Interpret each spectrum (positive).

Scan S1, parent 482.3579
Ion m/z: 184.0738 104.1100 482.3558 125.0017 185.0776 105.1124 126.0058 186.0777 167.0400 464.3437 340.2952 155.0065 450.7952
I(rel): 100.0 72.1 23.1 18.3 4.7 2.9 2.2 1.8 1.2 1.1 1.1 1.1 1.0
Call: Ion formula C24H53NO6P+; adduct and structure open. Likely class: Glycerophospholipids. This scan alone may not settle the call. Elutes at 6.0 min.
Fragment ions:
  125.0017 C2H6O4P+
  184.0738 C5H15NO4P+
  482.3558 C24H53NO6P+ (precursor)

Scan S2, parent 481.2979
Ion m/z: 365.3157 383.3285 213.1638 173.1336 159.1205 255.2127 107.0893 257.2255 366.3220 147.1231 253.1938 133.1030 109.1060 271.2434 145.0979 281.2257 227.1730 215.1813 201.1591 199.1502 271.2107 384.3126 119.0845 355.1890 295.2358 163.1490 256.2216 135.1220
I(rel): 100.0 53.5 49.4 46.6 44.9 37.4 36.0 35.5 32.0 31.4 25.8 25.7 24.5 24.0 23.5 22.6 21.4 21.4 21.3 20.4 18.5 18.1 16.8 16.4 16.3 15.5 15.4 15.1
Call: C27H45O5S+; most likely C27H48O7S as [M+H-2H2O]+. No structure assigned. Likely class: Steroids and steroid derivatives. Elutes at 5.5 min.
Fragment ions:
  119.0845 C9H11+
  159.1205 C9H19S+
  163.1490 C12H19+
  173.1336 C13H17+
  213.1638 C16H21+
  253.1938 C19H25+
  257.2255 C19H29+
  271.2107 C16H31OS+
  281.2257 C21H29+
  383.3285 C27H43O+ (loss of H2O4S)

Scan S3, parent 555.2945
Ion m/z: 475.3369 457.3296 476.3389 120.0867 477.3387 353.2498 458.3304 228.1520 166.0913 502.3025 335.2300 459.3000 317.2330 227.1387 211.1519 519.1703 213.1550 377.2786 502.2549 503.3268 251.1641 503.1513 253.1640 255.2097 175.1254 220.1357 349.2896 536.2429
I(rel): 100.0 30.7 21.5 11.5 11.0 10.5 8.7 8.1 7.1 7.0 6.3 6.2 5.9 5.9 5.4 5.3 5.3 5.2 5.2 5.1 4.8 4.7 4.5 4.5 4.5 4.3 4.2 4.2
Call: C27H48NaO8S+; most likely C27H48O8S as [M+Na]+. No structure assigned. Likely class: Steroids and steroid derivatives. Elutes at 4.8 min.
Fragment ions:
  211.1519 C13H23S+
  227.1387 C14H20NaO+
  457.3296 C27H46NaO4+ (loss of H2O4S)
  459.3000 C24H43O8+ (loss of C3H5NaS)
  475.3369 C27H48NaO5+ (loss of SO3)

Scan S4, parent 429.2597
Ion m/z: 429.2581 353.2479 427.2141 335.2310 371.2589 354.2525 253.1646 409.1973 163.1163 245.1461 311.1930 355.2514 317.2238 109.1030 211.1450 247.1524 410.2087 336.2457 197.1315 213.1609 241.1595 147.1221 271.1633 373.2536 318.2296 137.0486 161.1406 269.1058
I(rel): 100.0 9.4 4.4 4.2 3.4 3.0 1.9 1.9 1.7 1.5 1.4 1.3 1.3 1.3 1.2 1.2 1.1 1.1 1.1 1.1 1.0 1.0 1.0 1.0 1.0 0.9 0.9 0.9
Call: Ion formula C24H38NaO5+; adduct and structure open. Elutes at 4.7 min.

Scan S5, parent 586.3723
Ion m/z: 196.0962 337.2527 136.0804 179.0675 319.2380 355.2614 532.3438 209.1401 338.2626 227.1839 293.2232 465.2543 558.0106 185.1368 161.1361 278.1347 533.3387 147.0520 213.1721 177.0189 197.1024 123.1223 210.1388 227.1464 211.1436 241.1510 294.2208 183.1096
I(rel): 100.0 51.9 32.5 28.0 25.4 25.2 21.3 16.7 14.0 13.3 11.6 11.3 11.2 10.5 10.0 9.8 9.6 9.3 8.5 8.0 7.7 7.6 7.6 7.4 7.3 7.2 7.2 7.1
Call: C34H52NO7+; most likely C34H51NO7 as [M+H]+. No structure assigned. Likely class: Steroids and steroid derivatives. Elutes at 5.1 min.
Chance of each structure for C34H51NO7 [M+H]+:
  11% COC(=O)C(Cc1ccc(O)cc1)NC(=O)CCC(C)C1CCC2C3C(O)CC4CC(O)CCC4(C)C3CC(O)C12C (in silico)
  8% COc1ccc(CC(NC(=O)CCC(C)C2CCC3C4C(O)CC5CC(O)CCC5(C)C4CC(O)C23C)C(=O)O)cc1 (in silico)
  7% CC(CCC(=O)O)C1CCC2C3C(O)CC4CC(OCCNC(=O)Cc5ccc(O)cc5)CCC4(C)C3CC(O)C12C
  74% not listed
Fragment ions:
  177.0189 C9H5O4+
  196.0962 C10H14NO3+
  209.1401 C9H21O5+
  294.2208 C21H28N+
  337.2527 C24H33O+
  355.2614 C24H35O2+
  532.3438 C34H46NO4+ (loss of 3 H2O)

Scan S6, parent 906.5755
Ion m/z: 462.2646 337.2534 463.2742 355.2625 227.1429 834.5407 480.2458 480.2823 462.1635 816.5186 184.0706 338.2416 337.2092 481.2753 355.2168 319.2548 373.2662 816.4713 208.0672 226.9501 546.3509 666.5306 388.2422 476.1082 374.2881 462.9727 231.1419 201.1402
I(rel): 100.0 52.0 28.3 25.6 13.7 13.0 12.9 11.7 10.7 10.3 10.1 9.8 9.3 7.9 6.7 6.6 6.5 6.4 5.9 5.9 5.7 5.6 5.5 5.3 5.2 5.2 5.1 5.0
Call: Tentatively CC(CCC(=O)OC1CCC2(C)C(C1)CC(O)C1C2CC(O)C2(C)C(C(C)CCC(=O)NCCS(=O)(=O)O)CCC12)C1CCC2C3C(O)CC4CC(O)CCC4(C)C3CC(O)C12C (C50H83NO11S, [M+H]+). Likely class: Steroids and steroid derivatives. Elutes at 6.5 min.
Chance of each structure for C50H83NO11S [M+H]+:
  63% CC(CCC(=O)OC1CCC2(C)C(C1)CC(O)C1C2CC(O)C2(C)C(C(C)CCC(=O)NCCS(=O)(=O)O)CCC12)C1CCC2C3C(O)CC4CC(O)CCC4(C)C3CC(O)C12C
  12% CC(CCC(=O)NCCS(=O)(=O)OC1CCC2(C)C(C1)CC(O)C1C2CC(O)C2(C)C(C(C)CCC(=O)O)CCC12)C1CCC2C3C(O)CC4CC(O)CCC4(C)C3CC(O)C12C
  25% not listed
Fragment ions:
  226.9501 C4H3O9S+
  227.1429 C16H19O+
  231.1419 C12H23O2S+
  355.2168 C16H35O6S+
  355.2625 C24H35O2+
  546.3509 C28H52NO7S+
  834.5407 C50H76NO7S+ (loss of H8O4)

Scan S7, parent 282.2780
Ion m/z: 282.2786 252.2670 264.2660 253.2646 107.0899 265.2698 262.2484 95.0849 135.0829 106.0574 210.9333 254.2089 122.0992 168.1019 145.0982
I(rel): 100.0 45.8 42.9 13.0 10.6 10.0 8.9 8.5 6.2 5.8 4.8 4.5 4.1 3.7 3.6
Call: Ion formula C18H36NO+; adduct and structure open. This scan alone may not settle the call. Elutes at 5.4 min.

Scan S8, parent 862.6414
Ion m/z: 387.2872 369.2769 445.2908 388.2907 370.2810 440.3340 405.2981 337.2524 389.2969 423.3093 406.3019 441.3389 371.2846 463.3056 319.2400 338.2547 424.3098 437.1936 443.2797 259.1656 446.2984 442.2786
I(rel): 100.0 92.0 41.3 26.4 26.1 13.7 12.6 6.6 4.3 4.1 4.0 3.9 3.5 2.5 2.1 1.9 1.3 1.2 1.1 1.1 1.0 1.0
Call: Tentative composition C50H88NO10+. Another ion of the same compound would help confirm this. Elutes at 5.6 min.
Fragment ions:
  337.2524 C24H33O+
  369.2769 C25H37O2+
  387.2872 C25H39O3+
  405.2981 C25H41O4+

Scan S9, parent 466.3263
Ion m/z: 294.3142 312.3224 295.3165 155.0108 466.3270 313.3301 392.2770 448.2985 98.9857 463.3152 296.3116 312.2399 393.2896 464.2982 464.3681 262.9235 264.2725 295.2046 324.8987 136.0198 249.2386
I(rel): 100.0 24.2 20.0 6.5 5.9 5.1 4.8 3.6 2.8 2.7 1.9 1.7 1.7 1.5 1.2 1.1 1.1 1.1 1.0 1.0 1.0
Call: Ion formula C23H49NO6P+; adduct and structure open. This scan alone may not settle the call. Elutes at 6.6 min.
Fragment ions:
  155.0108 C3H8O5P+
  294.3142 C20H40N+ (loss of C3H9O6P)
  466.3270 C23H49NO6P+ (precursor)

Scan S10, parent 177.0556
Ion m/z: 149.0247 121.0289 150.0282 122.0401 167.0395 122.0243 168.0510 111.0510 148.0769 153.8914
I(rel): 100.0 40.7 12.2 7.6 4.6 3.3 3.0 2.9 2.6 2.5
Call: Tentatively Monoethyl phthalate, CCOC(=O)c1ccccc1C(=O)O (C10H10O4, [M+H-H2O]+). This scan alone may not settle the call. Elutes at 4.9 min.
Chance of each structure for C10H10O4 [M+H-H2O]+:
  53% Monoethyl phthalate, CCOC(=O)c1ccccc1C(=O)O
  47% not listed
Fragment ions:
  121.0289 C7H5O2+ (loss of C3H4O)
  149.0247 C8H5O3+ (loss of C2H4)

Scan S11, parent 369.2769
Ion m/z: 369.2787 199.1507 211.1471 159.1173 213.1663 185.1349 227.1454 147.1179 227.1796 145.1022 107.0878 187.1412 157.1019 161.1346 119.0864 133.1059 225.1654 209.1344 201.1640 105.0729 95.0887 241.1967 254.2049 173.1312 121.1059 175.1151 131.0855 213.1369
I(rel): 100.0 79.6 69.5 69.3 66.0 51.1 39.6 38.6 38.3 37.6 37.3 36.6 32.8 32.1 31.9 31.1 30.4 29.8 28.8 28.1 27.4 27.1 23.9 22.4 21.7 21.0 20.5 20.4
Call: Ion formula C25H37O2+; adduct and structure open. Likely class: Steroids and steroid derivatives. Possibly formed in the source. Elutes at 5.7 min.
Fragment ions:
  119.0864 C9H11+
  131.0855 C10H11+
  145.1022 C11H13+
  147.1179 C11H15+
  157.1019 C12H13+
  159.1173 C12H15+
  173.1312 C13H17+ (loss of C12H20O2)
  201.1640 C15H21+ (loss of C10H16O2)
  209.1344 C16H17+ (loss of C9H20O2)
  211.1471 C16H19+ (loss of C9H18O2)
  213.1663 C16H21+ (loss of C9H16O2)
  225.1654 C17H21+ (loss of C8H16O2)
  227.1454 C16H19O+ (loss of C9H18O)
  227.1796 C17H23+ (loss of C8H14O2)
  241.1967 C18H25+ (loss of C7H12O2)
  369.2787 C25H37O2+ (precursor)

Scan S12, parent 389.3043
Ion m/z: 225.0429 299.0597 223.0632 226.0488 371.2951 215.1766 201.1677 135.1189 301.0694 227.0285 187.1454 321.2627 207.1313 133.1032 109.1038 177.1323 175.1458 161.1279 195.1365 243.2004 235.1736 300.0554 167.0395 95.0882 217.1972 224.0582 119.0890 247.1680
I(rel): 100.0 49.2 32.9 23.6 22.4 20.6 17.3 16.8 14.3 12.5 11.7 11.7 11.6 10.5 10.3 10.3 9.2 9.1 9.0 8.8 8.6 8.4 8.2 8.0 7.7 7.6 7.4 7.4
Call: Ion formula C25H41O3+; adduct and structure open. This scan alone may not settle the call. Some main peaks are unassigned, so the spectrum may be mixed. Elutes at 6.4 min.

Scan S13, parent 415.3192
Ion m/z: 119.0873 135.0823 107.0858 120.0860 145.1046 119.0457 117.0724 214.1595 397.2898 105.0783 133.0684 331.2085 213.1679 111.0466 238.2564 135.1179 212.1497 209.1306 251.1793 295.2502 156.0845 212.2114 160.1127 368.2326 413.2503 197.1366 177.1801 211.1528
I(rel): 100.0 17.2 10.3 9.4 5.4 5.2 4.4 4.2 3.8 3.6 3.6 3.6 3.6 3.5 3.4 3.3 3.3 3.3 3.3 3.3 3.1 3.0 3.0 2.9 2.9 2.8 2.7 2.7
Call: C27H43O3+; most likely C27H46O5 as [M+H-2H2O]+. No structure assigned. Likely class: Steroids and steroid derivatives. This scan alone may not settle the call. Elutes at 5.4 min.
Chance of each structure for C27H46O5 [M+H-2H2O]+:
  41% 1beta,3alpha,7alpha-trihydroxy-5beta-cholestan-26-oic acid, CC(CCCC(C)C1CCC2C3C(O)CC4CC(O)CC(O)C4(C)C3CCC12C)C(=O)O
  7% CC(CCCC(C)C1CC(O)C2C3C(O)CC4CC(O)CCC4(C)C3CCC12C)C(=O)O
  5% CC(CCCC(C)C1CCC2C3C(O)C(O)C4CC(O)CCC4(C)C3CCC12C)C(=O)O
  3% trihydroxycholestanoic acid, CC(CCCC(C)C1CCC2C3C(O)CC4CC(O)CCC4(C)C3CC(O)C12C)C(=O)O
  44% not listed
Fragment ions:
  107.0858 C8H11+
  119.0873 C9H11+
  135.0823 C9H11O+

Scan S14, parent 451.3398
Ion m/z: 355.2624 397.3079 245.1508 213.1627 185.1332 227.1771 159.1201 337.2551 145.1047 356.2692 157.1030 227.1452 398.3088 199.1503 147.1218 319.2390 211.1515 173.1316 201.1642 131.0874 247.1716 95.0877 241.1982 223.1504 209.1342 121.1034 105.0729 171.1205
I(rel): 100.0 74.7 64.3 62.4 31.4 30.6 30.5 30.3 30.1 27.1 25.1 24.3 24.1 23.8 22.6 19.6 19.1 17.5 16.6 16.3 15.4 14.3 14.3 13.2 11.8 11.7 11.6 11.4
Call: C27H47O5+; most likely C27H46O5 as [M+H]+. No structure assigned. Likely class: Steroids and steroid derivatives. Elutes at 6.2 min.
Chance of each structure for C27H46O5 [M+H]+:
  45% CC(C)OC(=O)CCC(C)C1CCC2C3C(O)CC4CC(O)CCC4(C)C3CC(O)C12C
  6% CCCC1C(O)C2C(CC(O)C3(C)C(C(C)CCC(=O)O)CCC23)C2(C)CCC(O)CC12
  4% CCCOC(=O)CCC(C)C1CCC2C3C(O)CC4CC(O)CCC4(C)C3CC(O)C12C
  45% not listed
Fragment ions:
  131.0874 C10H11+
  157.1030 C12H13+
  173.1316 C13H17+
  185.1332 C14H17+
  199.1503 C15H19+
  201.1642 C15H21+
  209.1342 C16H17+
  213.1627 C16H21+
  223.1504 C17H19+
  227.1452 C16H19O+
  247.1716 C16H23O2+
  319.2390 C24H31+ (loss of C3H16O5)
  337.2551 C24H33O+ (loss of C3H14O4)
  355.2624 C24H35O2+ (loss of C3H12O3)
  397.3079 C27H41O2+ (loss of 3 H2O)

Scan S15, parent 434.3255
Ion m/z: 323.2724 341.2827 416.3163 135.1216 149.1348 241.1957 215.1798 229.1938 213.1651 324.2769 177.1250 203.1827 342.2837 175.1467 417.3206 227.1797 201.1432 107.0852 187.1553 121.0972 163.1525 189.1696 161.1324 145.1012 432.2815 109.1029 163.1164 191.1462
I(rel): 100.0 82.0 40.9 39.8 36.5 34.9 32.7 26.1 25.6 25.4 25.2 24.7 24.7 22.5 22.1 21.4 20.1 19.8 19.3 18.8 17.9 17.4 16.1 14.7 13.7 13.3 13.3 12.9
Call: Tentatively Glycolithocholic acid, CC(CCC(=O)NCC(=O)O)C1CCC2C3CCC4CC(O)CCC4(C)C3CCC12C (C26H43NO4, [M+H]+). Likely class: Steroids and steroid derivatives. Elutes at 5.7 min.
Chance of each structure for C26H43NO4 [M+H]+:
  62% Glycolithocholic acid, CC(CCC(=O)NCC(=O)O)C1CCC2C3CCC4CC(O)CCC4(C)C3CCC12C
  5% CC(CCC(=O)O)C1CCC2C3CCC4CC(OC(=O)CN)CCC4(C)C3CCC12C
  33% not listed
Fragment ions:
  107.0852 C8H11+
  109.1029 C8H13+
  145.1012 C11H13+
  161.1324 C12H17+
  175.1467 C13H19+
  213.1651 C16H21+
  215.1798 C16H23+
  227.1797 C17H23+
  229.1938 C17H25+
  241.1957 C18H25+ (loss of C8H19NO4)
  323.2724 C24H35+ (loss of C2H9NO4)
  341.2827 C24H37O+ (loss of C2H7NO3)
  416.3163 C26H42NO3+ (loss of H2O)

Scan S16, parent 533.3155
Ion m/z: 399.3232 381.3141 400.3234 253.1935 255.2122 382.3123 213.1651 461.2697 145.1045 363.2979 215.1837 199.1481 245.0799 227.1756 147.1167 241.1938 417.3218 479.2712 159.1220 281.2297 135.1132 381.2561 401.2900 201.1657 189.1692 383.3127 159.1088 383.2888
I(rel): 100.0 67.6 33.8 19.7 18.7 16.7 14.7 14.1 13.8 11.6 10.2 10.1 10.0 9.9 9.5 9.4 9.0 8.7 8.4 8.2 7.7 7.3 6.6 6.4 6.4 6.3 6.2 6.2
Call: Ion formula C27H49O8S+; adduct and structure open. Some main peaks are unassigned, so the spectrum may be mixed. Elutes at 4.9 min.

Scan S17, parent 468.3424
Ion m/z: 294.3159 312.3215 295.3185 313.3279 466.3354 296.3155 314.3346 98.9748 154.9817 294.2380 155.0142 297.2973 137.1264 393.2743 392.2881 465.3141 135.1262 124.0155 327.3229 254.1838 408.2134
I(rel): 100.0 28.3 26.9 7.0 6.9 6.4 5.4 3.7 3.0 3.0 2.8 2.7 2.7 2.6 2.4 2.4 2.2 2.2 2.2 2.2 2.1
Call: Ion formula C23H51NO6P+; adduct and structure open. This scan alone may not settle the call. Elutes at 6.5 min.
Fragment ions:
  294.3159 C20H40N+ (loss of C3H11O6P)

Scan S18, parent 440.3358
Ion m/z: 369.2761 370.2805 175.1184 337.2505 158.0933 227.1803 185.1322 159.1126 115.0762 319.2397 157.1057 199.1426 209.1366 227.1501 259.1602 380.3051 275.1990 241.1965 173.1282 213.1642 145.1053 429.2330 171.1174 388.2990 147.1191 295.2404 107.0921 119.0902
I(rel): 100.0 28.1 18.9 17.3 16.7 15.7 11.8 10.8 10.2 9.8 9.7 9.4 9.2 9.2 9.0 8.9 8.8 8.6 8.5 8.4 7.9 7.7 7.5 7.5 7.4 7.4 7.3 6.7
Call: [M+NH4]+ of C25H42O5; probably Cholic Acid, Methyl Ester, COC(=O)CCC(C)C1CCC2C3C(O)CC4CC(O)CCC4(C)C3CC(O)C12C or a near isomer. Likely class: Steroids and steroid derivatives. Elutes at 5.7 min.
Chance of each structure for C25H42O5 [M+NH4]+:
  8% Cholic Acid, Methyl Ester, COC(=O)CCC(C)C1CCC2C3C(O)CC4CC(O)CCC4(C)C3CC(O)C12C
  6% COC(=O)CCC(C)C1CC(O)C2C3C(O)CC4CC(O)CCC4(C)C3CCC12C
  86% not listed
Fragment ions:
  115.0762 C6H11O2+
  171.1174 C13H15+
  185.1322 C14H17+
  209.1366 C9H21O5+
  213.1642 C16H21+
  227.1803 C17H23+
  241.1965 C18H25+ (loss of C7H21NO5)
  295.2404 C22H31+ (loss of C3H15NO5)
  337.2505 C24H33O+ (loss of CH13NO4)
  369.2761 C25H37O2+ (loss of H9NO3)

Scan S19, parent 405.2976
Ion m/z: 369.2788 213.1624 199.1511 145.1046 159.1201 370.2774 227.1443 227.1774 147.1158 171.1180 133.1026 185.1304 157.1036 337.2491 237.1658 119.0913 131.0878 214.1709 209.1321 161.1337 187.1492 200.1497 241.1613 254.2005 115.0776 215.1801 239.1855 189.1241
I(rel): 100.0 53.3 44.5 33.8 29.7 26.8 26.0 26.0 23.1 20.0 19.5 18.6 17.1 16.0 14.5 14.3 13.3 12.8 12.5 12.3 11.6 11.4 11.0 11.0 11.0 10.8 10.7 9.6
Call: [M+H]+ of C25H40O4; probably COC(=O)CCC(C)C1CCC2C3CC(=O)C4CC(O)CCC4(C)C3CCC12C or a near isomer. Likely class: Steroids and steroid derivatives. This scan alone may not settle the call. Elutes at 5.7 min.
Chance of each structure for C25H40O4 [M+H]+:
  21% COC(=O)CCC(C)C1CCC2C3C(=O)CC4CC(O)CCC4(C)C3CCC12C
  8% COC(=O)CCC(C)C1CCC2C3CC(=O)C4CC(O)CCC4(C)C3CCC12C
  71% not listed
Fragment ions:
  133.1026 C10H13+
  147.1158 C11H15+
  161.1337 C12H17+
  171.1180 C13H15+
  187.1492 C14H19+
  209.1321 C16H17+ (loss of C9H24O4)
  213.1624 C16H21+ (loss of C9H20O4)
  215.1801 C16H23+ (loss of C9H18O4)
  227.1774 C17H23+ (loss of C8H18O4)
  369.2788 C25H37O2+ (loss of 2 H2O)

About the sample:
Source given for the study: animalia
Instrument: maXis
Preparation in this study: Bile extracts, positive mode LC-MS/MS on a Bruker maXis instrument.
Method: positive mode LC-MS/MS, maXis
Material: bile
Dataset: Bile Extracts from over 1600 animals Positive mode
Keywords: Bile Acids, Animals, Bile Salts
